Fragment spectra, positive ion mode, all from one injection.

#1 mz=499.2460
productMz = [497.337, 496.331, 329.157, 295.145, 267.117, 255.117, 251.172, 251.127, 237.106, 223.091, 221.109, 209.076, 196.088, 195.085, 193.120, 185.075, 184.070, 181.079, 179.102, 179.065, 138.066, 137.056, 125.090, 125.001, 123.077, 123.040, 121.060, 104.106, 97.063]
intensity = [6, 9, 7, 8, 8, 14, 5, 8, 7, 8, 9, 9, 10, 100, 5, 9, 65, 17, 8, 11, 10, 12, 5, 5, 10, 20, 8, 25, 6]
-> Low-mass fragments fit 138.066 C6H8N3O+, 104.106 C5H14NO+. Commonly read as 104.106 (choline), though other structures fit. Observed at 404 s.

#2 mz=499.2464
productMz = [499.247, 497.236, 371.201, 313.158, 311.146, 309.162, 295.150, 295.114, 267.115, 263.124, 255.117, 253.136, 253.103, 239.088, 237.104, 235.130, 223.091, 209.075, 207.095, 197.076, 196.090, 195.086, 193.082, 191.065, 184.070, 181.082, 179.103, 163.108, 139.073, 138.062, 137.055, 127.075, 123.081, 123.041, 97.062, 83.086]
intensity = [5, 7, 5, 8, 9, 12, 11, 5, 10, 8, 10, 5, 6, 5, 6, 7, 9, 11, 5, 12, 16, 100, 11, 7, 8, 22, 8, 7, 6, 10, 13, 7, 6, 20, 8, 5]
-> Low-mass fragments fit 163.108 C6H15N2O3+, 127.075 C7H11O2+, 123.081 C8H11O+, 83.086 C6H11+. Observed at 444 s.

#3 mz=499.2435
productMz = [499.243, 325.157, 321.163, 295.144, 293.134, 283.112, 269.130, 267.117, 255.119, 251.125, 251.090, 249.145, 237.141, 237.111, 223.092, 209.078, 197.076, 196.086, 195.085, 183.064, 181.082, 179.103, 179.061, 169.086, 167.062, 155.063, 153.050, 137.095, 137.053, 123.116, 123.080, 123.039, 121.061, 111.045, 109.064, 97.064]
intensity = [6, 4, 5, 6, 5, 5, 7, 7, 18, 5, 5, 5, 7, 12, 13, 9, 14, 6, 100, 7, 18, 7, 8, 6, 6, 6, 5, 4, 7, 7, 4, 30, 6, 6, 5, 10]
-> Low-mass fragments fit 169.086 C9H13O3+, 123.116 C9H15+, 109.064 C7H9O+. Observed at 451 s.

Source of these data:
Organism: Rattus sp.
Mass spectrometer: maXis
Preparation in this study: C18 reversed-phase UHPLC with Bruker maXis Impact, positive polarity LC-MS/MS.
Run details: material: pelvic floor muscle; extract: dilution 1X
Dataset: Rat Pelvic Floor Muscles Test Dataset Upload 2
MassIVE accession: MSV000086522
